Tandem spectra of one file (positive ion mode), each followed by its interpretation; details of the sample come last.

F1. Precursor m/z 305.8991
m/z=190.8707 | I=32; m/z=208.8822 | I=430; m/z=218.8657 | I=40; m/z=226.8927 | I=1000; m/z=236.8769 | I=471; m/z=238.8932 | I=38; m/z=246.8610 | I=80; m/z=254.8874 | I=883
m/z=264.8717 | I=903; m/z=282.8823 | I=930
Likely inorganic or metal-containing ion. (p = 0.80). tR 122 s.

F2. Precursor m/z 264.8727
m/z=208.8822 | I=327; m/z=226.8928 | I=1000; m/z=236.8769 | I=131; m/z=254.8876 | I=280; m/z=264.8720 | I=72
Likely inorganic or metal-containing ion. (p = 0.80). tR 122 s.

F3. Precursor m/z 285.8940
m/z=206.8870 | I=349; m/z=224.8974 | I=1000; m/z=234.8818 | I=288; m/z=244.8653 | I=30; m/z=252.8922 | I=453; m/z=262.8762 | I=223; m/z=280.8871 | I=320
Likely inorganic or metal-containing ion. (p = 0.80). tR 122 s.

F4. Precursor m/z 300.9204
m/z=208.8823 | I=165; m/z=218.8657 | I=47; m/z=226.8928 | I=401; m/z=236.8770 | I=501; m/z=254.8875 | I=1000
Likely inorganic or metal-containing ion. (p = 0.80). tR 122 s.

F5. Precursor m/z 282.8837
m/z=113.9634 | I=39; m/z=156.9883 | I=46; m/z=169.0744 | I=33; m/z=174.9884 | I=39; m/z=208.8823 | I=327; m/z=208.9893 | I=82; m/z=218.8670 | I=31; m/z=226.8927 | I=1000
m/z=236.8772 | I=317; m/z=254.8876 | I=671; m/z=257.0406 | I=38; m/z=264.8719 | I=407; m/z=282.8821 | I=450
Likely inorganic or metal-containing ion. (p = 0.80). tR 122 s.

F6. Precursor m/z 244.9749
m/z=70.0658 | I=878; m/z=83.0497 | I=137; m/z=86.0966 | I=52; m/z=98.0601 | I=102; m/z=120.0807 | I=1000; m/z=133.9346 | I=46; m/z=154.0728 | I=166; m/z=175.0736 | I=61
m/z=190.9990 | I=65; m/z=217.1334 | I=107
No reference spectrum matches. No formula scored well. tR 124 s.

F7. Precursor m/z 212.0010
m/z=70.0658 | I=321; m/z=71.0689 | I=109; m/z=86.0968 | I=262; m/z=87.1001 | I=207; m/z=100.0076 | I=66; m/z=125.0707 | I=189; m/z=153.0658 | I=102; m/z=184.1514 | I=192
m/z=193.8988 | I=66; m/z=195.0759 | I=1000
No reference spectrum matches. No formula scored well. tR 124 s.

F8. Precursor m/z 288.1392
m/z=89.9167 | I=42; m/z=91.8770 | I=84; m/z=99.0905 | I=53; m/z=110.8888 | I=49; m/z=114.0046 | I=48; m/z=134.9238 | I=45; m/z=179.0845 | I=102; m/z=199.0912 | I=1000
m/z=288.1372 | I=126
Ion formula C17H19FNO2+; adduct and structure open. Likely class: Benzene and substituted derivatives. This scan alone may not settle the call. (p = 0.95). tR 146 s.
Peak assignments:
- m/z 179.0845 C14H11+
- m/z 199.0912 C14H12F+ (C3H7NO2 lost)
- m/z 288.1372 precursor

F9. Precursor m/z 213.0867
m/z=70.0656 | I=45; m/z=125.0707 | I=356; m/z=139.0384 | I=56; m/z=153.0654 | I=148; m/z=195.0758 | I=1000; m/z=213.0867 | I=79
[M+H]+ of C9H12N2O4; a weak lead is O=C(O)CC1NC(=O)C2CCCN2C1=O or something close to it. (p = 0.57). tR 149 s.
Peak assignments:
- m/z 70.0656 C4H8N+
- m/z 125.0707 C6H9N2O+ (C3H4O3 lost)
- m/z 139.0384 C7H7O3+ (C2H6N2O lost)
- m/z 153.0654 C7H9N2O2+ (C2H4O2 lost)
- m/z 195.0758 C9H11N2O3+ (H2O lost)
- m/z 213.0867 precursor
Possible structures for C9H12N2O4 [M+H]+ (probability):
- 0.57 O=C(O)CC1NC(=O)C2CCCN2C1=O
- 0.43 other

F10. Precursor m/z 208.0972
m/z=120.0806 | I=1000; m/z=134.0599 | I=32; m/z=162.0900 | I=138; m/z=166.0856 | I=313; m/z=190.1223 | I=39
[M+H]+ of C11H13NO3; probably N-acetylphenylalanine, CC(=O)NC(Cc1ccccc1)C(=O)O or a near isomer. Likely class: Carboxylic acids and derivatives. (p = 0.75). tR 172 s.
Peak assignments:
- m/z 120.0806 C8H10N+ (C3H4O3 lost)
- m/z 162.0900 C10H12NO+ (CH2O2 lost)
- m/z 166.0856 C9H12NO2+ (C2H2O lost)
Possible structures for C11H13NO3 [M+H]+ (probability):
- 0.46 N-acetylphenylalanine, CC(=O)NC(Cc1ccccc1)C(=O)O
- 0.54 other

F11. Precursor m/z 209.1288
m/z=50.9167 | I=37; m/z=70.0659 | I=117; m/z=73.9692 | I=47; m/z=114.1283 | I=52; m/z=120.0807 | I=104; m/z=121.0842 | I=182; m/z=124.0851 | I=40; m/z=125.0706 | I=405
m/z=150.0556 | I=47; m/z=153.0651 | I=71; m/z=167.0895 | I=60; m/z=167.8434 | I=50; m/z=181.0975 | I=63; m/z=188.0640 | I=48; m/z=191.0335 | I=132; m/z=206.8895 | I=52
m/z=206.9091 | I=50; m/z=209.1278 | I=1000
Ion formula C11H17N2O2+; adduct and structure open. This scan alone may not settle the call. (p = 0.94). tR 180 s.
Peak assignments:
- m/z 70.0659 C4H8N+
- m/z 120.0807 C8H10N+ (C3H7NO2 lost)
- m/z 125.0706 C6H9N2O+ (C5H8O lost)
- m/z 150.0556 C8H8NO2+ (C3H9N lost)
- m/z 153.0651 C7H9N2O2+ (C4H8 lost)
- m/z 181.0975 C9H13N2O2+ (C2H4 lost)
- m/z 209.1278 precursor

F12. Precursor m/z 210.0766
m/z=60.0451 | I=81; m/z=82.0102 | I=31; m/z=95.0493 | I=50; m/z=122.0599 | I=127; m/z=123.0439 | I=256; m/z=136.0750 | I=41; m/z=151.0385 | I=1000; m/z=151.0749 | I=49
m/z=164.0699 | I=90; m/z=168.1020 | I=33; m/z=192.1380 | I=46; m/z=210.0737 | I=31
[M+H]+ of C10H11NO4; best candidate, uncertain: 2-acetamido-2-(4-hydroxyphenyl)acetic acid, CC(=O)NC(C(=O)O)c1ccc(O)cc1. Likely class: Carboxylic acids and derivatives. (p = 0.68). tR 206 s.
Peak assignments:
- m/z 60.0451 C2H6NO+
- m/z 95.0493 C6H7O+
- m/z 122.0599 C7H8NO+ (C3H4O3 lost)
- m/z 123.0439 C7H7O2+ (C3H5NO2 lost)
- m/z 136.0750 C8H10NO+ (C2H2O3 lost)
- m/z 151.0385 C8H7O3+ (C2H5NO lost)
- m/z 151.0749 C9H11O2+ (CHNO2 lost)
- m/z 164.0699 C9H10NO2+ (CH2O2 lost)
- m/z 210.0737 precursor
Possible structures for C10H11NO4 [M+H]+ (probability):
- 0.68 2-acetamido-2-(4-hydroxyphenyl)acetic acid, CC(=O)NC(C(=O)O)c1ccc(O)cc1
- 0.32 other

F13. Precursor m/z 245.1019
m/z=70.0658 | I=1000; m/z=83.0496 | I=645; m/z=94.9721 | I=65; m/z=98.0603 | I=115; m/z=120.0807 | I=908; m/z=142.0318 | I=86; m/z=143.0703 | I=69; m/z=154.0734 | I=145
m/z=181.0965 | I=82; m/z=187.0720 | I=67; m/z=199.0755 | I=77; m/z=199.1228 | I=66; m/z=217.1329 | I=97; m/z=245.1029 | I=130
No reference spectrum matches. No formula scored well. Mass differences fit C6H10O5 to 83.0496. Low-mass fragments fit 143.0703 C7H11O3+, 120.0807 C8H10N+, 98.0603 C5H8NO+, 83.0496 C5H7O+, 70.0658 C4H8N+. Often a marker: 120.0807 (phenylalanine immonium), 70.0658 (proline immonium); isomers are possible. tR 208 s.

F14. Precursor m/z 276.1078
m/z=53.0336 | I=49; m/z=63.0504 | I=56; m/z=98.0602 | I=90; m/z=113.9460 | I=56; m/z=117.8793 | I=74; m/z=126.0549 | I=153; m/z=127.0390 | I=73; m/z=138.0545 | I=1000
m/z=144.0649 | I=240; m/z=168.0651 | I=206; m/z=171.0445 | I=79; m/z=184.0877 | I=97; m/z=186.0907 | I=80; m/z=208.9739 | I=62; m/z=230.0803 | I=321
Likely N-Acetylmuramic Acid, CC(=O)NC1C(O)OC(CO)C(O)C1OC(C)C(=O)O (C11H19NO8, [M+H-H2O]+). Likely class: Organooxygen compounds. (p = 0.72). tR 227 s.
Peak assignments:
- m/z 98.0602 C5H8NO+
- m/z 126.0549 C6H8NO2+
- m/z 127.0390 C6H7O3+
- m/z 138.0545 C7H8NO2+
- m/z 144.0649 C6H10NO3+
- m/z 168.0651 C8H10NO3+
Possible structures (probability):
- 0.72 N-Acetylmuramic Acid, CC(=O)NC1C(O)OC(CO)C(O)C1OC(C)C(=O)O as [M+H-H2O]+
- 0.13 CC(O)=NC1C2OCC(O2)C(O)C1OC(C)C(=O)O as [M+H]+
- 0.15 other

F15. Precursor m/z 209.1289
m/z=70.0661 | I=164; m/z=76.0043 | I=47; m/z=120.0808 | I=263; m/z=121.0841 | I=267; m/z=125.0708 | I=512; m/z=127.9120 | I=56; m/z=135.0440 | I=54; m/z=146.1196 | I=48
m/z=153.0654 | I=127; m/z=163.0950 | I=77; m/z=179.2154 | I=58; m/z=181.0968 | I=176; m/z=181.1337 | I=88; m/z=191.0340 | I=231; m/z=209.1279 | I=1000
Ion formula C11H17N2O2+; adduct and structure open. This scan alone may not settle the call. (p = 0.97). tR 233 s.
Peak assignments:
- m/z 120.0808 C8H10N+ (C3H7NO2 lost)
- m/z 125.0708 C6H9N2O+ (C5H8O lost)
- m/z 135.0440 C8H7O2+ (C3H10N2 lost)
- m/z 153.0654 C7H9N2O2+ (C4H8 lost)
- m/z 181.0968 C9H13N2O2+ (C2H4 lost)
- m/z 181.1337 C10H17N2O+ (CO lost)
- m/z 209.1279 precursor

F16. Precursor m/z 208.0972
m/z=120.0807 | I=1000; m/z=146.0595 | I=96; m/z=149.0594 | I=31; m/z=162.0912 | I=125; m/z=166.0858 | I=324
[M+H]+ of C11H13NO3; probably N-acetylphenylalanine, CC(=O)NC(Cc1ccccc1)C(=O)O or a near isomer. (p = 0.73). tR 242 s.
Peak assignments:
- m/z 120.0807 C8H10N+ (C3H4O3 lost)
- m/z 146.0595 C9H8NO+ (C2H6O2 lost)
- m/z 162.0912 C10H12NO+ (CH2O2 lost)
- m/z 166.0858 C9H12NO2+ (C2H2O lost)
Possible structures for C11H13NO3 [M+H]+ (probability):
- 0.45 N-acetylphenylalanine, CC(=O)NC(Cc1ccccc1)C(=O)O
- 0.55 other

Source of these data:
Species: Streptomyces coelicolor
Instrument: Diones UltiMate 3000
Preparation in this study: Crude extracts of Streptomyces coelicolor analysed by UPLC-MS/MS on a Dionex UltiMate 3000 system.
Project: Streptomyces data August 2019
